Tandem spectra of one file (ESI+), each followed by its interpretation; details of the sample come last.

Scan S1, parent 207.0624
[55.0543, 120] <C4H7+ loss of C5H5NaO4>
[65.0385, 162] <C5H5+ loss of C4H7NaO4>
[67.0541, 418] <C5H7+ loss of C4H5NaO4>
[69.0334, 146] <C4H5O+ loss of C5H7NaO3>
[79.0541, 348] <C6H7+ loss of C3H5NaO4>
[81.0698, 271] <C6H9+ loss of C3H3NaO4>
[91.0541, 689] <C7H7+ loss of C2H5NaO4>
[93.0699, 225] <C7H9+ loss of C2H3NaO4>
[95.0490, 263] <C6H7O+ loss of C3H5NaO3>
[95.0854, 275] <C7H11+ loss of C2HNaO4>
[105.0447, 138]
[105.0698, 691] <C8H9+ loss of CH3NaO4>
[107.0490, 159] <C7H7O+ loss of C2H5NaO3>
[107.0854, 265]
[109.0648, 416] <C7H9O+ loss of C2H3NaO3>
[109.1011, 194]
[117.0695, 133]
[119.0854, 517]
[121.1013, 146]
[123.0803, 287] <C8H11O+ loss of CHNaO3>
[133.1012, 127]
[135.0801, 125]
[137.0960, 999]
[147.1166, 258]
[149.0959, 236]
[161.1326, 168]
[163.0749, 123]
[189.1272, 172]
Result: Likely formula C9H12O4 ([M+Na]+, ion C9H12NaO4+). Class: Phenols. Another ion of the same compound would help confirm this. The spectrum may be mixed. RT 4.9 min. CE 60.

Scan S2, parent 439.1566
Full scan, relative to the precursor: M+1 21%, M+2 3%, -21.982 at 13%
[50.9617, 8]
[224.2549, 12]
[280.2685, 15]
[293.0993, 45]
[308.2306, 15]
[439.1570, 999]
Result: Tentative composition C19H28NaO10+. This scan alone may not settle the call. RT 4.9 min. CE 60.

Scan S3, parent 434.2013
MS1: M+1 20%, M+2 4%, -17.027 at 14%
[55.0180, 41] <C3H3O+>
[57.0335, 156] <C3H5O+>
[61.0285, 41] <C2H5O2+>
[65.0387, 41] <C5H5+>
[69.0335, 72] <C4H5O+>
[71.0490, 675] <C4H7O+>
[73.0284, 70] <C3H5O2+>
[81.0335, 56] <C5H5O+>
[83.0491, 89] <C5H7O+>
[85.0283, 999] <C4H5O2+>
[91.0540, 281] <C7H7+>
[97.0285, 112] <C5H5O2+>
[105.0696, 41] <C8H9+>
[119.0494, 35]
[121.0285, 91] <C7H5O2+>
[129.0545, 219] <C6H9O3+>
[145.0495, 48] <C6H9O4+>
[147.0442, 40]
[147.0651, 78] <C6H11O4+>
[163.0388, 33]
[165.0180, 108] <C8H5O4+>
[183.0288, 36]
[191.0340, 39]
[195.0287, 190] <C9H7O5+>
[219.0291, 76] <C11H7O5+>
[231.0286, 52] <C12H7O5+>
[285.0757, 45]
[339.0843, 33]
Result: [M+NH4]+ of C19H28O10; a weak lead is CC1OC(OC2C(OCc3ccccc3)OC(CO)C(O)C2O)C(O)C(O)C1O or something close to it. Class: Organooxygen compounds. RT 4.9 min. CE 60.
Possible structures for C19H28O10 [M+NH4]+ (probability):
- hydrangeifolin I, CC1OC(OCC2OC(OCc3ccccc3)C(O)C(O)C2O)C(O)C(O)C1O (0.15)
- CC1OC(OC2C(OCc3ccccc3)OC(CO)C(O)C2O)C(O)C(O)C1O (0.12)
- something else (0.73)

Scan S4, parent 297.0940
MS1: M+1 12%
[69.0699, 33] <C5H9+>
[84.9596, 77]
[98.9755, 46]
[105.0698, 47] <C8H9+ loss of C4H9NaO7>
[135.0444, 41] <C8H7O2+ loss of C4H11NaO5>
[153.0184, 54] <C7H5O4+ loss of C5H13NaO3>
[233.1989, 47]
[279.0836, 171] <C12H16NaO6+ loss of H2O>
[297.0947, 999] <precursor>
Result: Tentative composition C12H18NaO7+. RT 5.0 min. CE 60.

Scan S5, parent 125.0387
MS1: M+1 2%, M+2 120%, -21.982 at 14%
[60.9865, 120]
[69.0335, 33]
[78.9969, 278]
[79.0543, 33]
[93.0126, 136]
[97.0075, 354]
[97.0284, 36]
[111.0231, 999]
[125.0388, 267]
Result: Reads as aluminium adduct ion (AlC2H10O4+). RT 5.0 min. CE 60.

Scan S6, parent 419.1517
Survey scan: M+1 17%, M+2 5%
[121.0279, 10] <C7H5O2+>
[167.0720, 5]
[199.0583, 5] <C7H12NaO5+>
[261.0944, 8] <C9H18NaO7+ loss of C7H10O4>
[303.1050, 31] <C11H20NaO8+ loss of C5H8O3>
[359.1316, 42] <C14H24NaO9+ loss of C2H4O2>
[419.1519, 999] <precursor>
Result: Likely formula C16H28O11 ([M+Na]+, ion C16H28NaO11+). RT 5.0 min. CE 60.

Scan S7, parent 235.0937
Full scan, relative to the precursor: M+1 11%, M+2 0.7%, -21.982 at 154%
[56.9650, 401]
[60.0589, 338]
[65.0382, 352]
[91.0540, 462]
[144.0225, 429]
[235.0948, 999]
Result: Composition C11H16NaO4+; not identified further. Another ion of the same compound would help confirm this. RT 5.0 min. CE 60.

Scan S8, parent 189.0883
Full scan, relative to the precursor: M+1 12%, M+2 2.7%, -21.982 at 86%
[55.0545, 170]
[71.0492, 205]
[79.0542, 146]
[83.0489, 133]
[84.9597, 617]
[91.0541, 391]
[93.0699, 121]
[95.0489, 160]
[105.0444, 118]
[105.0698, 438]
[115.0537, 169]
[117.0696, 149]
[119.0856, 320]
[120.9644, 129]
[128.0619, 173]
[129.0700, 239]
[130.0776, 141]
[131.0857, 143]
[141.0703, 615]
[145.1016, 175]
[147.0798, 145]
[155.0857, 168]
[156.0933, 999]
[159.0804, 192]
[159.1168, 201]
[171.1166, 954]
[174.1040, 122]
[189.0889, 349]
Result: Composition C10H14NaO2+; not identified further. Another ion of the same compound would help confirm this. RT 5.0 min. CE 60.

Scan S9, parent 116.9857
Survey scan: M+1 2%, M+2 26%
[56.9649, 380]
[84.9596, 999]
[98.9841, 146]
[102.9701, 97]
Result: Reads as inorganic or metal-containing ion. RT 5.0 min. CE 60.

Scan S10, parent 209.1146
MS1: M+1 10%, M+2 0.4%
[55.0544, 102] <C4H7+ loss of C6H11NaO3>
[67.0542, 57] <C5H7+ loss of C5H11NaO3>
[69.0334, 76] <C4H5O+ loss of C6H13NaO2>
[79.0542, 98] <C6H7+ loss of C4H11NaO3>
[81.0698, 79] <C6H9+ loss of C4H9NaO3>
[83.0491, 57] <C5H7O+ loss of C5H11NaO2>
[84.9598, 93]
[91.0541, 188] <C7H7+ loss of C3H11NaO3>
[93.0697, 96] <C7H9+ loss of C3H9NaO3>
[95.0489, 86] <C6H7O+ loss of C4H11NaO2>
[95.0853, 55] <C7H11+ loss of C3H7NaO3>
[97.1010, 56] <C7H13+ loss of C3H5NaO3>
[105.0445, 44]
[105.0699, 84] <C8H9+ loss of C2H9NaO3>
[106.0411, 46]
[107.0856, 115] <C8H11+ loss of C2H7NaO3>
[109.0648, 43] <C7H9O+ loss of C3H9NaO2>
[109.1011, 44] <C8H13+ loss of C2H5NaO3>
[121.0647, 78] <C8H9O+ loss of C2H9NaO2>
[121.1010, 95] <C9H13+ loss of CH5NaO3>
[125.0960, 213] <C8H13O+ loss of C2H5NaO2>
[133.1010, 67] <C10H13+ loss of H5NaO3>
[135.0806, 51] <C9H11O+ loss of CH7NaO2>
[149.0595, 56]
[149.0961, 195] <C10H13O+ loss of H5NaO2>
[151.1119, 120] <C10H15O+ loss of H3NaO2>
[191.1425, 77]
[209.1148, 999] <precursor>
Result: Composition C10H18NaO3+; not identified further. This scan alone may not settle the call. RT 5.0 min. CE 60.
Possible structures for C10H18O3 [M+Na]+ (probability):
- Epomediol, CC1(C)OC2(C)C(O)CC1CC2O (0.12)
- something else (0.88)

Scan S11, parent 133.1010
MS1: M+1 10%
[56.9423, 32]
[59.9303, 30]
[68.9820, 139]
[77.0384, 32]
[79.0541, 133] <C6H7+ loss of C4H6>
[86.9926, 338]
[91.0541, 500] <C7H7+ loss of C3H6>
[93.0698, 36]
[95.0490, 36]
[103.0542, 54] <C8H7+ loss of C2H6>
[105.0032, 381]
[105.0447, 50]
[105.0698, 999] <C8H9+ loss of C2H4>
[115.0540, 35]
[117.0697, 56] <C9H9+ loss of CH4>
[119.0188, 124]
[123.0138, 54]
[131.0855, 61]
[133.1011, 487] <precursor>
Result: Likely formula C10H14O ([M+H-H2O]+, ion C10H13+). This scan alone may not settle the call. RT 5.0 min. CE 60.

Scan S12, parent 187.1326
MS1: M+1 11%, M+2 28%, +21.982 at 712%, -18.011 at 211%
[55.0547, 63] <C4H7+ loss of C6H12O3>
[59.9305, 64]
[60.9384, 57]
[67.0541, 518] <C5H7+ loss of C5H12O3>
[69.0698, 541] <C5H9+ loss of C5H10O3>
[71.0492, 156] <C4H7O+ loss of C6H12O2>
[79.0545, 70] <C6H7+ loss of C4H12O3>
[80.9453, 45]
[81.0698, 253] <C6H9+ loss of C4H10O3>
[83.0857, 45] <C6H11+ loss of C4H8O3>
[91.0545, 64] <C7H7+ loss of C3H12O3>
[93.0699, 40] <C7H9+ loss of C3H10O3>
[105.0704, 48] <C8H9+ loss of C2H10O3>
[107.0854, 92] <C8H11+ loss of C2H8O3>
[109.1011, 999] <C8H13+ loss of C2H6O3>
[116.9666, 70]
[118.9208, 43]
[118.9672, 130]
[119.9750, 93]
[123.1165, 121] <C9H15+ loss of CH2O2 + H2O>
[127.1122, 54] <C8H15O+ loss of C2H4O2>
[130.9823, 57]
[136.9312, 114]
[144.9971, 98]
[151.1122, 86] <C10H15O+ loss of 2 H2O>
[154.9414, 107]
[172.9522, 113]
[172.9933, 46]
Result: Likely formula C10H18O3 ([M+H]+, ion C10H19O3+). RT 5.0 min. CE 60.
Possible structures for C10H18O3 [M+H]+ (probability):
- 2-(2,6,6-trimethyloxan-2-yl)acetic acid, CC1(C)CCCC(C)(CC(=O)O)O1 (0.12)
- something else (0.88)

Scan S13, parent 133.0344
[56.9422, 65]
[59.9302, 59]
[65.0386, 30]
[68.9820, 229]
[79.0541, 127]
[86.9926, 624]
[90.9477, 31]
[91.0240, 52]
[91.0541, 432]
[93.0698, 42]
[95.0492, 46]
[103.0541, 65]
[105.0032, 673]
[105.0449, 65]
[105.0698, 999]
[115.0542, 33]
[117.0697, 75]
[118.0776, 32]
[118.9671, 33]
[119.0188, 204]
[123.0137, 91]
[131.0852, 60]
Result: Reads as magnesium adduct ion (MgC3H9O4+). The spectrum may be mixed. RT 5.0 min. CE 60.

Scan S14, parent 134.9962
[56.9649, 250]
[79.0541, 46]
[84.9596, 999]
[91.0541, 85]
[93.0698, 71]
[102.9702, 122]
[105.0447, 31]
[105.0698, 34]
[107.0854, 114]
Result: Reads as calcium adduct ion (CaC2H7O4+). The spectrum may be mixed. RT 5.1 min. CE 60.

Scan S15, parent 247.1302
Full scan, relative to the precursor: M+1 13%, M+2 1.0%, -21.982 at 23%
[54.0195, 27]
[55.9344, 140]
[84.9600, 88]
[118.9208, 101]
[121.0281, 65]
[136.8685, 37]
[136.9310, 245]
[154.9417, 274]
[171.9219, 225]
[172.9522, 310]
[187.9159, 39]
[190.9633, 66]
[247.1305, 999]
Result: Composition C13H20NaO3+; not identified further. Another ion of the same compound would help confirm this. Some main peaks are unassigned, so the spectrum may be mixed. RT 5.1 min. CE 60.

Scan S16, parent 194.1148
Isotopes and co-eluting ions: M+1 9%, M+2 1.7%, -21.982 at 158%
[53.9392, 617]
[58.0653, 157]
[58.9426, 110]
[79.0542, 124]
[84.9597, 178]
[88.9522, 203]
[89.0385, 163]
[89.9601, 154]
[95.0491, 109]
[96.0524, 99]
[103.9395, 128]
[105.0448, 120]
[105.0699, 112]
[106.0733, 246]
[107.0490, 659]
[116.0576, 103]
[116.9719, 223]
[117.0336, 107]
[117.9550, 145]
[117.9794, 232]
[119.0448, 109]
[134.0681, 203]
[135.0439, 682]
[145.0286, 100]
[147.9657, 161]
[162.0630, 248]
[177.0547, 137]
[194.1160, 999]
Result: Composition C9H17NNaO2+; not identified further. Another ion of the same compound would help confirm this. Some main peaks are unassigned, so the spectrum may be mixed. RT 5.1 min. CE 60.

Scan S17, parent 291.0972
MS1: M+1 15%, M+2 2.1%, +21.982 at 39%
[65.0385, 59] <C5H5+>
[68.9970, 59] <C3HO2+>
[91.0541, 168] <C7H7+>
[95.0489, 59] <C6H7O+ loss of C8H8N2O4>
[103.0541, 80] <C8H7+ loss of C6H8N2O5>
[105.0447, 69] <C6H5N2+ loss of C8H10O5>
[115.0542, 435] <C9H7+ loss of C5H8N2O5>
[117.0573, 134]
[118.0651, 188] <C8H8N+ loss of C6H7NO5>
[123.0440, 466] <C7H7O2+ loss of C7H8N2O3>
[130.0651, 999] <C9H8N+ loss of C5H7NO5>
[132.0807, 546] <C9H10N+ loss of C5H5NO5>
[139.0388, 542] <C7H7O3+ loss of C7H8N2O2>
[142.0650, 186] <C10H8N+ loss of C4H7NO5>
[144.0808, 65] <C10H10N+ loss of C4H5NO5>
[146.0603, 100] <C9H8NO+ loss of C5H7NO4>
[147.0441, 132] <C9H7O2+ loss of C5H8N2O3>
[157.0762, 91] <C10H9N2+ loss of C4H6O5>
[159.0914, 508] <C10H11N2+ loss of C4H4O5>
[160.0755, 66] <C10H10NO+ loss of C4H5NO4>
[167.0609, 70] <C11H7N2+ loss of C3H8O5>
[170.0601, 236] <C11H8NO+ loss of C3H7NO4>
[184.0764, 77] <C12H10NO+ loss of C2H5NO4>
[185.0710, 306] <C11H9N2O+ loss of C3H6O4>
[188.0706, 189] <C11H10NO2+ loss of C3H5NO3>
[201.1031, 95]
[227.0815, 269] <C13H11N2O2+ loss of CH2O2 + H2O>
[245.0920, 222] <C13H13N2O3+ loss of CH2O2>
Result: [M+H]+ of C14H14N2O5; probably Malonyltryptophan, O=C(O)CC(=O)NC(Cc1c[nH]c2ccccc12)C(=O)O or a near isomer. Class: Carboxylic acids and derivatives. RT 5.1 min. CE 60.
Possible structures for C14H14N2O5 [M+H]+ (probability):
- Malonyltryptophan, O=C(O)CC(=O)NC(Cc1c[nH]c2ccccc12)C(=O)O (0.24)
- something else (0.76)

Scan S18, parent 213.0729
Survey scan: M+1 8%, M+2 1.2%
[54.0455, 10]
[65.0387, 19] <C5H5+ loss of C3H9NaO5>
[67.0543, 14] <C5H7+ loss of C3H7NaO5>
[77.0385, 23] <C6H5+ loss of C2H9NaO5>
[79.0541, 46] <C6H7+ loss of C2H7NaO5>
[81.0329, 18] <C5H5O+ loss of C3H9NaO4>
[83.9290, 12]
[91.0544, 24] <C7H7+ loss of CH7NaO5>
[93.0697, 16] <C7H9+ loss of CH5NaO5>
[95.0490, 53] <C6H7O+ loss of C2H7NaO4>
[103.0540, 36] <C8H7+ loss of H7NaO5>
[105.0446, 49]
[107.0492, 138] <C7H7O+ loss of CH7NaO4>
[109.0281, 29] <C6H5O2+ loss of C2H9NaO3>
[120.0567, 13]
[123.0442, 24] <C7H7O2+ loss of CH7NaO3>
[135.0800, 24]
[139.0389, 32] <C7H7O3+ loss of CH7NaO2>
[141.0007, 32]
[153.0528, 43] <C6H10NaO3+ loss of C2H4O2>
[154.0620, 19] <C8H10O3+•>
[163.0752, 52]
[167.0702, 157]
[191.8622, 14]
[195.1019, 17]
[213.0733, 999] <precursor>
Result: Likely formula C8H14O5 ([M+Na]+, ion C8H14NaO5+). Another ion of the same compound would help confirm this. RT 5.1 min. CE 60.

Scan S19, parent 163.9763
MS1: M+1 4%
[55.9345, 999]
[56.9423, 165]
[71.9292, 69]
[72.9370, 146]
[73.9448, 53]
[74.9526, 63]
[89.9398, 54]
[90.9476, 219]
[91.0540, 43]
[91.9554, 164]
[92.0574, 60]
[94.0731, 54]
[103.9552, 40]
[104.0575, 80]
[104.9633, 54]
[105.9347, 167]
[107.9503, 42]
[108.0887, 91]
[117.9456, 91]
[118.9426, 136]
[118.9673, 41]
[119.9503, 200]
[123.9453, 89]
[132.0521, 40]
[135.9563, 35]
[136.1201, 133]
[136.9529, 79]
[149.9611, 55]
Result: Reads as inorganic or metal-containing ion. RT 5.1 min. CE 60.

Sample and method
Source: Quercus ilex
Mass spectrometer: Thermo Q Exactive Orbitrap
Study design: Holm oak seedlings from two populations were either kept well watered and uninoculated or exposed to combined stress (Phytophthora cinnamomi inoculation plus withheld water). Leaf metabolomes were compared on day 12 to find pathways tied to pathogen and drought response.
Material: leaf
Treatment: control (watered, not inoculated)
Method: positive mode
Time: day 12
Sample: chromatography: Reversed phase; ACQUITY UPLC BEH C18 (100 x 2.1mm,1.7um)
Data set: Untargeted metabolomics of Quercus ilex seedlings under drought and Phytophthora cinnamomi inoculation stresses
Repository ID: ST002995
